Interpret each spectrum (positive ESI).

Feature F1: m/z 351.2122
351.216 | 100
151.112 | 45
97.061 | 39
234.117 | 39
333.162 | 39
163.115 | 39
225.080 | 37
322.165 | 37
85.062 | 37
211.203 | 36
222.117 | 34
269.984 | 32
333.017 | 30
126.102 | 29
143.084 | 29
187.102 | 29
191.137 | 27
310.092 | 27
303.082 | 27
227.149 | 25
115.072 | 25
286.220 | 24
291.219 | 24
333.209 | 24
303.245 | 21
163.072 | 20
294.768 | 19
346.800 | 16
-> Best ion formula, uncertain: C18H32NaO5+. Another ion of the same compound would help confirm this. Some main peaks are unassigned, so the spectrum may be mixed. RT 4.0 min.

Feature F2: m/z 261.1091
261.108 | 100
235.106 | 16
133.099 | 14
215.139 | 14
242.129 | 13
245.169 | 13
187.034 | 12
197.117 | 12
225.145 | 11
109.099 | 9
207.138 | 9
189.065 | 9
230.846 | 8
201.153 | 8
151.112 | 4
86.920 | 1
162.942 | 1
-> Best ion formula, uncertain: C13H18NaO4+. A better scan would help confirm this. RT 4.2 min.

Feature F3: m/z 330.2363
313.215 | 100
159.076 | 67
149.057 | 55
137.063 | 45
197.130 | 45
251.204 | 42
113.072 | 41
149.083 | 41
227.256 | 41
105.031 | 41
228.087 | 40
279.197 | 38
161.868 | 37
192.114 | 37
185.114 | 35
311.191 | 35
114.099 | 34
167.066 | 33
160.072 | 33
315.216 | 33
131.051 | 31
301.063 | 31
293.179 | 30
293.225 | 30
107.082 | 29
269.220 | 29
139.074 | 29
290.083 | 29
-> Best ion formula, uncertain: C16H32N3O4+. The call may need more than this one scan. RT 4.4 min.

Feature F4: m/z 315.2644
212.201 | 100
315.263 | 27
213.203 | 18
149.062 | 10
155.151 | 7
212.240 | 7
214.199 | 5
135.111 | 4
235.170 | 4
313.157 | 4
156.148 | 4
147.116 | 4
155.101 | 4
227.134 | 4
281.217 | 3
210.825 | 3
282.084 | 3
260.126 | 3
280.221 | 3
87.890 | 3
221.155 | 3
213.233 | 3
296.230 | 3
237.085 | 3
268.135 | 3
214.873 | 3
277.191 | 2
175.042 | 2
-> The ion is C17H35N2O3+. A better scan would help confirm this. RT 4.1 min.
Possible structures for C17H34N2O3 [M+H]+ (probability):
  2-[3-(decanoylamino)propyl-dimethylazaniumyl]acetate, CCCCCCCCCC(=O)NCCC[N+](C)(C)CC(=O)[O-], p=0.48
  other, p=0.52
Fragment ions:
  212.201 C13H26NO+ loss of C4H9NO2
  315.263 C17H35N2O3+ (precursor)

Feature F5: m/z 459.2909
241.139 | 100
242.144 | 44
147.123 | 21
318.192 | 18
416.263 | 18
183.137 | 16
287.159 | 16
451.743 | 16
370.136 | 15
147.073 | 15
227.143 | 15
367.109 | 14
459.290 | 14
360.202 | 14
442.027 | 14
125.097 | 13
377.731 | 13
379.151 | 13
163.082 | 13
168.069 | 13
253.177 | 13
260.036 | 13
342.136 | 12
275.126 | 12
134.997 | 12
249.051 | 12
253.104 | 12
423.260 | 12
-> The ion is C22H44NaO8+. Another ion of the same compound would help confirm this. Some main peaks are unassigned, so the spectrum may be mixed. RT 4.4 min.

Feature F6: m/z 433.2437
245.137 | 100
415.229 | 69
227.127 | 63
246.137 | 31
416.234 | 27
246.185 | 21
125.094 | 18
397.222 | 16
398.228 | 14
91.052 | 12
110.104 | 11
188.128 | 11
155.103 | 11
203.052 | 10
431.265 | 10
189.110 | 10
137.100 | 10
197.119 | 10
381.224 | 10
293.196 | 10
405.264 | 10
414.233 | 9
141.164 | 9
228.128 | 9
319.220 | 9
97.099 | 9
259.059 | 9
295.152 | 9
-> Best ion formula, uncertain: C21H37O9+. A better scan would help confirm this. RT 4.4 min.
Fragment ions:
  141.164 C10H21+
  227.127 C12H19O4+
  245.137 C12H21O5+ loss of C9H16O4
  293.196 C14H29O6+ loss of C7H8O3
  397.222 C21H33O7+ loss of 2 H2O
  415.229 C21H35O8+ loss of H2O

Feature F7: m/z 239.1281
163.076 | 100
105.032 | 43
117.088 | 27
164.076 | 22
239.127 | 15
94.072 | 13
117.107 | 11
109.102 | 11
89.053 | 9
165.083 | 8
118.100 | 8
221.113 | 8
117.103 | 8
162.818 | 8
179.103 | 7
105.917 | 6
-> The ion is C13H19O4+. A better scan would help confirm this. RT 4.3 min.

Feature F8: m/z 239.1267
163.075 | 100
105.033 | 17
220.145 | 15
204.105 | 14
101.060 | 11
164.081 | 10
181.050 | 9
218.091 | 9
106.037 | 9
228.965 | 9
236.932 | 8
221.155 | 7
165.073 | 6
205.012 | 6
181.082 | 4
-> Likely formula C13H18O4 ([M+H]+, ion C13H19O4+). A better scan would help confirm this. RT 4.2 min.
Possible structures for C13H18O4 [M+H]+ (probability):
  1-(2-hydroxypropoxy)propan-2-yl benzoate, CC(O)COCC(C)OC(=O)c1ccccc1, p=0.17
  1-(1-hydroxypropan-2-yloxy)propan-2-yl benzoate, CC(CO)OCC(C)OC(=O)c1ccccc1, p=0.08
  2-(2-hydroxypropoxy)propyl benzoate, CC(O)COC(C)COC(=O)c1ccccc1, p=0.08
  3-(3-hydroxypropoxy)propyl benzoate, O=C(OCCCOCCCO)c1ccccc1, p=0.05
  2-(1-hydroxypropan-2-yloxy)propyl benzoate, CC(CO)OC(C)COC(=O)c1ccccc1, p=0.04
  other, p=0.58
Fragment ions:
  101.060 C5H9O2+ loss of C8H10O2
  105.033 C7H5O+ loss of C6H14O3
  163.075 C10H11O2+ loss of C3H8O2
  181.050 C9H9O4+ loss of C4H10

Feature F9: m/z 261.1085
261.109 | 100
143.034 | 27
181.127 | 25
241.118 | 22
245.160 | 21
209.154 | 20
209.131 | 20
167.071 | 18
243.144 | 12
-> Best ion formula, uncertain: C13H18NaO4+. A better scan would help confirm this. RT 4.2 min.

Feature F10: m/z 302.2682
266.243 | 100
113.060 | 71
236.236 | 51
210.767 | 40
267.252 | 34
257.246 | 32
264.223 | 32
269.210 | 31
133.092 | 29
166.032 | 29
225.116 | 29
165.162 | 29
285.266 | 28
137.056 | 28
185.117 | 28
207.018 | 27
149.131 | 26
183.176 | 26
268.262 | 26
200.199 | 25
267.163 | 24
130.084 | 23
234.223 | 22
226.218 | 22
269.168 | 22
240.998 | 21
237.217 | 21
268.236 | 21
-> The ion is C17H36NO3+. A better scan would help confirm this. RT 4.7 min.

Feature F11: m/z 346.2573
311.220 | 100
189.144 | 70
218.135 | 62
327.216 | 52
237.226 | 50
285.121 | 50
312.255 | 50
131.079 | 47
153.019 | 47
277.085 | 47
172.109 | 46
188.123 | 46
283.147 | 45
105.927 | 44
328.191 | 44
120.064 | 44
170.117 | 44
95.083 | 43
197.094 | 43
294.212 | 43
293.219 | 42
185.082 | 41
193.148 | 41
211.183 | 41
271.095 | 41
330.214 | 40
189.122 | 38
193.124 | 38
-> Best ion formula, uncertain: C18H36NO5+. A better scan would help confirm this. Some main peaks are unassigned, so the spectrum may be mixed. RT 3.9 min.

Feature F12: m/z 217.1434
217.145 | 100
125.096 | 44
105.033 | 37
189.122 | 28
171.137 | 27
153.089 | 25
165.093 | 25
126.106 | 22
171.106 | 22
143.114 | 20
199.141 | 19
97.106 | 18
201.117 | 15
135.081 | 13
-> Best ion formula, uncertain: C11H21O4+. RT 4.5 min.

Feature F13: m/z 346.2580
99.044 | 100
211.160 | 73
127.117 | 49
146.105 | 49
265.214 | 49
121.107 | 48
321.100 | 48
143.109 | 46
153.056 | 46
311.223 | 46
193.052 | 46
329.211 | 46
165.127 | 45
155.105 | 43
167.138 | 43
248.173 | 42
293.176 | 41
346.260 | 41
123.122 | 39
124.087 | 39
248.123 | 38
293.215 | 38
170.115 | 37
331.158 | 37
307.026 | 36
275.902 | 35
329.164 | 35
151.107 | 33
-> Best ion formula, uncertain: C18H36NO5+. A better scan would help confirm this. Some main peaks are unassigned, so the spectrum may be mixed. RT 4.0 min.

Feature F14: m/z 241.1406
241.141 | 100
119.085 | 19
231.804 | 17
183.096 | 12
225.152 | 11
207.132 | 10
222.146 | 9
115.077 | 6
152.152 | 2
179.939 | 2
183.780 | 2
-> The ion is C11H22NaO4+. Another ion of the same compound would help confirm this. RT 4.4 min.

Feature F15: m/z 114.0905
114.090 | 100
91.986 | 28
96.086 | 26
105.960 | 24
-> Best ion formula, uncertain: C6H12NO+. RT 4.1 min.

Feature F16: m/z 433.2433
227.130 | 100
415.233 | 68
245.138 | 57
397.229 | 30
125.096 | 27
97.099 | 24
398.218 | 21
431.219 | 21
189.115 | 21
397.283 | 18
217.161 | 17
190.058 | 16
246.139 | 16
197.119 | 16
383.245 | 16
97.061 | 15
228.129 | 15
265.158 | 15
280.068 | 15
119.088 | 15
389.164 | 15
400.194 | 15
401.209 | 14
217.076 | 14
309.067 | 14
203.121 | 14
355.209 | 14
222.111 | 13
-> Best ion formula, uncertain: C21H37O9+. RT 4.5 min.

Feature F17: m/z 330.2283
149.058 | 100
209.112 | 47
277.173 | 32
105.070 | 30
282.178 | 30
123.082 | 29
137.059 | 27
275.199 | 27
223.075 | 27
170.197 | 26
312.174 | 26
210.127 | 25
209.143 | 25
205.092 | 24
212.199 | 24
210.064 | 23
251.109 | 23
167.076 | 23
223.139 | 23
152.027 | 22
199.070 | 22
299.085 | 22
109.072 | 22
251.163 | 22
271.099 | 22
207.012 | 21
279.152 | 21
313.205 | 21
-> Best ion formula, uncertain: C17H32NO5+. Some main peaks are unassigned, so the spectrum may be mixed. RT 4.0 min.

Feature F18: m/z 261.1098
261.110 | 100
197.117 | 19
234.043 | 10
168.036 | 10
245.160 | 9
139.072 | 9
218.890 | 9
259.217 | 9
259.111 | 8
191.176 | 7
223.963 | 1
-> Best ion formula, uncertain: C13H18NaO4+. A better scan would help confirm this. RT 4.3 min.

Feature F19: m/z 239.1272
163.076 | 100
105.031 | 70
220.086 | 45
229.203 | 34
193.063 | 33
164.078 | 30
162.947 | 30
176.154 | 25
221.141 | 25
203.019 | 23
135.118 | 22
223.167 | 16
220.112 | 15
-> The ion is C13H19O4+. A better scan would help confirm this. Some main peaks are unassigned, so the spectrum may be mixed. RT 4.2 min.

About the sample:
Species: Homo sapiens
Mass spectrometer: maXis
Run details: time: week 9; treatment: personal products resumed; clinical group: healthy; material: skin swab, Face; method: C18 positive ESI, maXis Q-TOF
Project: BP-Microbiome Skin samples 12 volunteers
